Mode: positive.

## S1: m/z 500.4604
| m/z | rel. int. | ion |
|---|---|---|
| 95.0838 | 14 | C7H11+ |
| 181.0827 | 9 |  |
| 197.0781 | 8 |  |
| 198.2222 | 19 | C13H28N+ |
| 199.2286 | 9 |  |
| 210.2214 | 98 | C14H28N+ |
| 211.2244 | 8 |  |
| 228.2316 | 100 | C14H30NO+ |
| 229.2354 | 7 |  |
| 272.2596 | 18 | C16H34NO2+ |
| 273.2605 | 6 |  |
| 284.8130 | 6 |  |
| 482.4559 | 39 | C30H60NO3+ (H2O lost) |
| 483.4557 | 15 |  |
Result: Tentatively the lipid Cer 30:0;O3 (C30H61NO4, [M+H]+). Estimated probability 0.67. Eluted at 761 s.

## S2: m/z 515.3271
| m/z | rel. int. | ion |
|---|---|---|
| 142.9401 | 9 |  |
| 147.1147 | 6 |  |
| 253.0915 | 6 |  |
| 256.2672 | 18 |  |
| 261.1656 | 7 | C20H21+ |
| 263.1656 | 6 |  |
| 283.2597 | 12 |  |
| 291.0706 | 23 |  |
| 347.1393 | 52 | C19H24O4P+ (C12H24 lost) |
| 348.1371 | 12 |  |
| 403.2037 | 100 | C23H32O4P+ (C8H16 lost) |
| 404.2079 | 9 |  |
| 459.2668 | 19 | C27H40O4P+ (C4H8 lost) |
| 513.3403 | 9 |  |
Result: Ion C31H48O4P+, likely [M+H]+ of C31H47O4P; structure open. Estimated probability 0.86. Eluted at 692 s.
Structure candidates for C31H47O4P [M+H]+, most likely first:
- CC(=O)CP(=O)(Oc1ccc(C(C)(C)C)cc1C(C)(C)C)Oc1ccc(C(C)(C)C)cc1C(C)(C)C (in silico), p=6%
- CC(C)(C)c1cc2c(c(C(C)(C)C)c1)OP(=O)(O)Oc1c(cc(C(C)(C)C)cc1C(C)(C)C)CCC2, p=6%
- none of these, p=88%

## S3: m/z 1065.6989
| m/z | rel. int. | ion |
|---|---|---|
| 144.0685 | 9 |  |
| 168.0636 | 34 | C8H10NO3+ |
| 186.0777 | 21 | C8H12NO4+ |
| 204.0862 | 98 | C8H14NO5+ |
| 205.0882 | 19 |  |
| 264.2669 | 100 | C18H34N+ |
| 265.2738 | 17 |  |
| 282.2794 | 9 | C18H36NO+ |
| 366.1354 | 10 |  |
| 503.5168 | 10 | C35H67O+ |
| 520.4597 | 15 |  |
| 520.5073 | 83 |  |
| 521.4998 | 14 |  |
| 682.5564 | 13 | C40H76NO7+ |
Result: [M+H]+ of C54H100N2O18; a weak lead is CCCCCCCCCCCCCC=CC(O)C(COC1OC(CO)C(OC2OC(CO)C(O)C(OC3OC(CO)C(O)C(O)C3NC(C)=O)C2O)C(O)C1O)NC(=O)CCCCCCCCCCCCCCC or something close to it. Estimated probability 0.52. Eluted at 720 s.
Structure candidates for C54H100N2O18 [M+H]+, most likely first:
- CCCCCCCCCCCCCC=CC(O)C(COC1OC(CO)C(OC2OC(CO)C(O)C(OC3OC(CO)C(O)C(O)C3NC(C)=O)C2O)C(O)C1O)NC(=O)CCCCCCCCCCCCCCC, p=18%
- GA2 d18:1/16:0, CCCCCCCCCCCCCC=CC(O)C(COC1OC(CO)C(OC2OC(CO)C(OC3OC(CO)C(O)C(O)C3NC(C)=O)C(O)C2O)C(O)C1O)NC(=O)CCCCCCCCCCCCCCC, p=17%
- none of these, p=65%

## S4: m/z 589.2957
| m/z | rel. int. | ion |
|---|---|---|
| 81.0686 | 4 |  |
| 104.1074 | 4 |  |
| 239.0999 | 5 |  |
| 288.1463 | 12 |  |
| 289.1585 | 4 | C21H21O+ |
| 293.2464 | 3 |  |
| 299.1359 | 9 |  |
| 300.1395 | 8 | C21H18NO+ |
| 301.1552 | 100 |  |
| 302.1575 | 20 |  |
| 303.1594 | 4 |  |
| 475.9947 | 4 |  |
| 558.0101 | 10 |  |
| 586.0683 | 4 |  |
Result: Ion C33H41N4O6+, likely [M+H]+ of C33H40N4O6; structure open. Estimated probability 0.75. Eluted at 691 s.
Structure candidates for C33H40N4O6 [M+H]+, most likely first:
- CCC1=C(C)C(=Cc2[nH]c(Cc3[nH]c(C=C4NC(=O)C(CC)=C4C)c(C)c3CCC(=O)O)c(CCC(=O)O)c2C)NC1=O, p=25%
- CCC1=C(C)C(=Cc2[nH]c(Cc3[nH]c(C=C4NC(=O)C(C)=C4CC)c(C)c3CCC(=O)O)c(CCC(=O)O)c2C)NC1=O, p=20%
- CCC1=C(C)C(=O)N=C1Cc1[nH]c(Cc2[nH]c(CC3=NC(=O)C(C)=C3CC)c(C)c2CCC(=O)O)c(CCC(=O)O)c1C, p=6%
- CCC1=C(C)C(=O)NC1=Cc1[nH]c(Cc2[nH]c(CC3=NC(=O)C(C)=C3CC)c(CCC(=O)O)c2C)c(C)c1CCC(=O)O, p=4%
- none of these, p=45%

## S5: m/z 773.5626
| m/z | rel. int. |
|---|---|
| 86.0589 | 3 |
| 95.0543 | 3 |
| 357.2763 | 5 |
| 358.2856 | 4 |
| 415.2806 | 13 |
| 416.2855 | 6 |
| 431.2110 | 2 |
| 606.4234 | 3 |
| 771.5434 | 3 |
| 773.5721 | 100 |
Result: Tentative composition C48H78NaO6+. Another ion of the same compound would help confirm this. Estimated probability 0.70. Eluted at 800 s.

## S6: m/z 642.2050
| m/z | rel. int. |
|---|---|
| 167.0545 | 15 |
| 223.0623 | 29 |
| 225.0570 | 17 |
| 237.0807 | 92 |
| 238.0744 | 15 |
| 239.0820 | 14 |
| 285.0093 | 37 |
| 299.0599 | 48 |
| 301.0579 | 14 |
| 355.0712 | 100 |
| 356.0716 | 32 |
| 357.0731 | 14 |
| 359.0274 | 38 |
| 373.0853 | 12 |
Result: Reads as siloxane background ion. Estimated probability 0.95. Eluted at 790 s.

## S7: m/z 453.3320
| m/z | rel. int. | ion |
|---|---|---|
| 121.0992 | 40 | C9H13+ |
| 133.1008 | 38 | C10H13+ |
| 145.1046 | 27 |  |
| 159.1164 | 25 | C12H15+ |
| 161.1320 | 22 | C12H17+ |
| 173.1304 | 28 | C13H17+ |
| 175.1493 | 20 | C13H19+ |
| 177.1643 | 42 | C13H21+ |
| 187.1469 | 37 | C14H19+ |
| 189.1627 | 39 | C14H21+ |
| 191.1794 | 31 | C14H23+ |
| 201.1629 | 100 | C15H21+ |
| 205.1584 | 86 | C14H21O+ |
| 407.3274 | 23 | C29H43O+ (CH2O2 lost) |
Result: [M+H-H2O]+ of C30H46O4; a weak lead is C=C(C)C1CCC2(C(=O)O)CCC3(C)C(CCC4C5(C)CCC(=O)C(C)(C)C5C(O)CC43C)C12 or something close to it. Estimated probability 0.53. Eluted at 270 s.
Structure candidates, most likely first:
- C=C(C)C1CCC2(C(=O)O)CCC3(C)C(CCC4C5(C)CCC(=O)C(C)(C)C5C(O)CC43C)C12 as [M+H-H2O]+, p=33%
- CC(C)C1C2CC3(CCC4(C)C(=CCC5C6(C)CCC(=O)C(C)(C)C6CCC54C)C13)C(=O)O2 as [M+H]+, p=4%
- none of these, p=63%

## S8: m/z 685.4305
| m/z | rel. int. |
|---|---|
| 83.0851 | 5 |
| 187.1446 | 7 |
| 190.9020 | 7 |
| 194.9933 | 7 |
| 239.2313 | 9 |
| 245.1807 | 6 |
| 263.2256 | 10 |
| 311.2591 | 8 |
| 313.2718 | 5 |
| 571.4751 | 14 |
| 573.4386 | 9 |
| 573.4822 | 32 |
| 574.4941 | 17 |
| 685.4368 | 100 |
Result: Tentative composition C42H63NaO4P+. Another ion of the same compound would help confirm this. Eluted at 807 s.

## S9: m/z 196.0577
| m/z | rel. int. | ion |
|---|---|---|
| 77.0357 | 6 |  |
| 80.0449 | 6 |  |
| 107.0454 | 5 |  |
| 108.0425 | 100 |  |
| 109.0444 | 10 |  |
| 110.0590 | 6 | C6H8NO+ (C3H2O3 lost) |
| 124.0585 | 5 |  |
| 135.0166 | 5 |  |
| 136.0386 | 81 | C7H6NO2+ (C2H4O2 lost) |
| 136.0781 | 5 |  |
| 137.0431 | 7 |  |
| 154.0497 | 21 | C7H8NO3+ (C2H2O lost) |
| 178.0490 | 41 | C9H8NO3+ (H2O lost) |
| 196.0543 | 5 |  |
Result: The ion is C9H10NO4+. Estimated probability 0.98. Eluted at 44 s.

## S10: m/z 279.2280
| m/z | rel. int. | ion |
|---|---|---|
| 79.0514 | 10 |  |
| 81.0687 | 33 | C6H9+ (C12H22O2 lost) |
| 91.0546 | 13 | C7H7+ (C11H24O2 lost) |
| 93.0678 | 23 |  |
| 95.0842 | 100 | C7H11+ (C11H20O2 lost) |
| 96.0866 | 10 |  |
| 105.0677 | 17 |  |
| 107.0854 | 29 | C8H11+ (C10H20O2 lost) |
| 109.0999 | 34 | C8H13+ (C10H18O2 lost) |
| 121.1000 | 14 | C9H13+ (C9H18O2 lost) |
| 131.0829 | 16 |  |
| 135.1155 | 11 | C10H15+ (C8H16O2 lost) |
| 145.1024 | 14 | C11H13+ (C7H18O2 lost) |
| 149.1334 | 12 | C11H17+ (C7H14O2 lost) |
Result: Likely the lipid FA 18:3 (C18H30O2, [M+H]+). Estimated probability 0.80. Eluted at 347 s.

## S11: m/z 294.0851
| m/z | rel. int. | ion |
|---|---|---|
| 128.0502 | 12 | C9H6N+ (C6H11ClO3 lost) |
| 149.0155 | 100 | C9H6Cl+ (C6H11NO3 lost) |
| 150.0190 | 13 |  |
| 151.0125 | 23 |  |
| 157.0900 | 13 |  |
| 177.0093 | 13 | C10H6ClO+ (C5H11NO2 lost) |
| 184.0730 | 12 |  |
| 185.0841 | 21 |  |
| 192.0564 | 10 | C11H11ClN+ (C4H6O3 lost) |
| 213.0793 | 9 |  |
| 220.0530 | 94 | C12H11ClNO+ (C3H6O2 lost) |
| 221.0541 | 15 |  |
| 222.0501 | 32 |  |
| 248.0486 | 11 | C13H11ClNO2+ (C2H6O lost) |
Result: Tentative composition C15H17ClNO3+. Estimated probability 0.65. Eluted at 179 s.

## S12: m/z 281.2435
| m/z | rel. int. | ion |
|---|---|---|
| 81.0690 | 28 | C6H9+ |
| 91.0530 | 34 | C7H7+ (C11H26O2 lost) |
| 93.0682 | 36 | C7H9+ (C11H24O2 lost) |
| 95.0842 | 100 | C7H11+ (C11H22O2 lost) |
| 105.0688 | 79 | C8H9+ (C10H24O2 lost) |
| 107.0855 | 47 | C8H11+ (C10H22O2 lost) |
| 109.1009 | 79 | C8H13+ (C10H20O2 lost) |
| 119.0850 | 80 | C9H11+ (C9H22O2 lost) |
| 121.1013 | 50 | C9H13+ (C9H20O2 lost) |
| 133.0999 | 72 | C10H13+ (C8H20O2 lost) |
| 147.1164 | 75 | C11H15+ (C7H18O2 lost) |
| 149.1327 | 29 | C11H17+ (C7H16O2 lost) |
| 161.1324 | 33 |  |
| 245.2286 | 29 | C18H29+ (2 H2O lost) |
Result: Ion C18H33O2+, likely [M+H]+ of C18H32O2; structure open. Estimated probability 0.77. Eluted at 548 s.

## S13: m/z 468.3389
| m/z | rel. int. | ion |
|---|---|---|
| 98.9821 | 4 |  |
| 133.1024 | 4 | C10H13+ |
| 149.0920 | 3 |  |
| 177.1616 | 4 | C13H21+ |
| 219.1741 | 4 |  |
| 294.3163 | 100 | C20H40N+ (C3H11O6P lost) |
| 295.3193 | 24 |  |
| 296.3218 | 3 |  |
| 312.3262 | 23 | C20H42NO+ (C3H9O5P lost) |
| 313.3289 | 10 |  |
| 392.2912 | 6 | C20H43NO4P+ (C3H8O2 lost) |
| 393.3007 | 5 |  |
| 448.3243 | 3 |  |
| 466.3367 | 9 |  |
Result: Likely the lipid LPE O-18:0 (C23H50NO6P, [M+H]+). Estimated probability 0.85. Eluted at 436 s.

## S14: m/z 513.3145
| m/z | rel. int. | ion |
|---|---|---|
| 95.0868 | 7 | C7H11+ |
| 151.0744 | 12 | C9H11O2+ |
| 169.0826 | 10 |  |
| 181.0963 | 8 |  |
| 182.0613 | 18 |  |
| 189.1319 | 9 |  |
| 197.0805 | 100 | C10H13O4+ |
| 198.0873 | 15 |  |
| 207.1039 | 8 |  |
| 217.0877 | 7 | C13H13O3+ |
| 219.1019 | 7 | C13H15O3+ |
| 231.0964 | 8 | C7H20O6P+ |
| 256.2619 | 40 |  |
| 283.2590 | 37 |  |
Result: Tentatively the lipid LPG 18:0 (C24H49O9P, [M+H]+). This scan alone may not settle the call. Estimated probability 0.58. Eluted at 568 s.

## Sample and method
Organism: Homo sapiens and Solanum lycopersicum mixture
Instrument: maXis
This injection: material: mixture of human serum (NIST SRM 1950), human fecal extracts and tomato seedling extract; extract: 70/30 methanol/water, SPE Oasis HLB; serum percent: 0
Data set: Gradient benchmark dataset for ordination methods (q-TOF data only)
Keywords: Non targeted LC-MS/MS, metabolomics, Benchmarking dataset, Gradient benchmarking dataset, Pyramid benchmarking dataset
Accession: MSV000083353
